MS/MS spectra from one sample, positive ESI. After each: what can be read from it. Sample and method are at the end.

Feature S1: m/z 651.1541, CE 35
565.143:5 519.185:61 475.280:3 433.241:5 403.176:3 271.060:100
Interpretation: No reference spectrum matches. Ranked ion formulas (unconfirmed): C21H37N2O17P2+, score 0.09. Elutes at 54.6 min.

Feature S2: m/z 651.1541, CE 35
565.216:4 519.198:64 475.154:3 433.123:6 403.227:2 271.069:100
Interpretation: The ion is C29H31O17+. A better scan would help confirm this. Much of the strong signal is not assigned to this ion. Elutes at 54.8 min.

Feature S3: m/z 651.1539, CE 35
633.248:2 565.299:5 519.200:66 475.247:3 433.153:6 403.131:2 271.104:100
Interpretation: The ion is C29H31O17+. A better scan would help confirm this. Elutes at 54.8 min.

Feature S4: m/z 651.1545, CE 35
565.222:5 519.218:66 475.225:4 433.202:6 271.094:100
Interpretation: The ion is C29H31O17+. A better scan would help confirm this. Elutes at 54.9 min.

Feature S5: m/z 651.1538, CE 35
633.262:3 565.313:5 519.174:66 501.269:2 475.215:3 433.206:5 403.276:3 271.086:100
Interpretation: The ion is C29H31O17+. A better scan would help confirm this. Much of the strong signal is not assigned to this ion. Elutes at 55.0 min.

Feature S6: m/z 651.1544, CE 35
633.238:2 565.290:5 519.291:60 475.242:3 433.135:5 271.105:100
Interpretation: The ion is C29H31O17+. A better scan would help confirm this. Elutes at 55.1 min.

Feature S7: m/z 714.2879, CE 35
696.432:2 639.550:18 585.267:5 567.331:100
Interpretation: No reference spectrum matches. Ranked ion formulas (unconfirmed): C35H49KNO12+, score 0.17. Elutes at 55.2 min.

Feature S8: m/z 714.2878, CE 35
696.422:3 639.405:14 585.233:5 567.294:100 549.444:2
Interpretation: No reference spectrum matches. Ranked ion formulas (unconfirmed): C38H45NNaO11+, score 0.29. Elutes at 55.2 min.

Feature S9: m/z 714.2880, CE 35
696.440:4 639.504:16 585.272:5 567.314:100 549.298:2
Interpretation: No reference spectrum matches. Ranked ion formulas (unconfirmed): C33H49NO14P+, score 0.16. Elutes at 55.3 min.

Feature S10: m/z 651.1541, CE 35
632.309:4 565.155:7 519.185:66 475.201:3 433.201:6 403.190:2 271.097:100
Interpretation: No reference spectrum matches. Ranked ion formulas (unconfirmed): C29H31O17+, score 0.85. The first would be C29H30O17 as [M+H]+. If C29H31O17+: fragments: 565.155 C26H29O14+, 519.185 C26H31O11+, 271.097 C16H15O4+. Elutes at 55.5 min.

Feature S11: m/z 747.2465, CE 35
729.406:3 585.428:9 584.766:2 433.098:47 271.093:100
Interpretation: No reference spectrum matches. Ranked ion formulas (unconfirmed): C34H44NaO17+, score 0.41. Elutes at 55.7 min.

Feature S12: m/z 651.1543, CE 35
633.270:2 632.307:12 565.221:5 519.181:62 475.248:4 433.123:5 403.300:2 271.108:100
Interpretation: The ion is C29H31O17+. A better scan would help confirm this. Much of the strong signal is not assigned to this ion. Elutes at 55.7 min.

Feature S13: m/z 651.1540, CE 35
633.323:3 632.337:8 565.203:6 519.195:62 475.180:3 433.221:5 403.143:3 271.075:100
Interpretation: The ion is C29H31O17+. A better scan would help confirm this. Elutes at 55.8 min.
Peak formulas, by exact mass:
271.075 = C19H11O2+

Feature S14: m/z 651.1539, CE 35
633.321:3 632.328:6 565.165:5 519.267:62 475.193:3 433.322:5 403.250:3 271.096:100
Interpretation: The ion is C29H31O17+. A better scan would help confirm this. Elutes at 55.8 min.
Peak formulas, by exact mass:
271.096 = C16H15O4+

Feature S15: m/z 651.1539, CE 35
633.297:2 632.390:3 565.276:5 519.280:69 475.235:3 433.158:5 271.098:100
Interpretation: The ion is C29H31O17+. A better scan would help confirm this. Elutes at 55.9 min.
Peak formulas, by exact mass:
271.098 = C16H15O4+

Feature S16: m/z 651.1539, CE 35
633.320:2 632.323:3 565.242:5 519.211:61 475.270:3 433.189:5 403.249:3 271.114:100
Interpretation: The ion is C29H31O17+. A better scan would help confirm this. Elutes at 55.9 min.

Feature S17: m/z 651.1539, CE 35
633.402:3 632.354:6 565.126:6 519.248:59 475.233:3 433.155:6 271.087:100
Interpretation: The ion is C29H31O17+. A better scan would help confirm this. Much of the strong signal is not assigned to this ion. Elutes at 55.9 min.

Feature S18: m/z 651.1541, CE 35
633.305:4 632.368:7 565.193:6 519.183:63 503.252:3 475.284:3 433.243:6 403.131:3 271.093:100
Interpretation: The ion is C29H31O17+. A better scan would help confirm this. Much of the strong signal is not assigned to this ion. Elutes at 56.0 min.

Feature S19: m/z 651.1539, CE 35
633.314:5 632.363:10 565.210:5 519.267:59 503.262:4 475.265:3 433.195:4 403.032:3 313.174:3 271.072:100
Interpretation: The ion is C29H31O17+. A better scan would help confirm this. Much of the strong signal is not assigned to this ion. Elutes at 56.0 min.

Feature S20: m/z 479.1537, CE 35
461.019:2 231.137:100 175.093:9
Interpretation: Tentative composition C23H27O11+. A better scan would help confirm this. Elutes at 56.2 min.
Peak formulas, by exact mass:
231.137 = C15H19O2+

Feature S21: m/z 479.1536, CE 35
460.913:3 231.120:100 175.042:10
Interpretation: Tentative composition C23H27O11+. A better scan would help confirm this. Much of the strong signal is not assigned to this ion. Elutes at 56.3 min.

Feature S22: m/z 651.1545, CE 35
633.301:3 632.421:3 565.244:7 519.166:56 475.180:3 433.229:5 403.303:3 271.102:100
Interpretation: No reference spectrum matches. Ranked ion formulas (unconfirmed): C21H37N2O17P2+, score 0.10. Elutes at 56.3 min.

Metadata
Listed for the study as a whole: Petroselinum crispum, blank sample
MS platform: LTQ-FT (Thermo Fisher Scientific)
Sample: treatment: cultivation shelf grown; tissue: root; organism: Petroselinum crispum; cultivar: Paramount
Study: LC-MS analysis of parsley
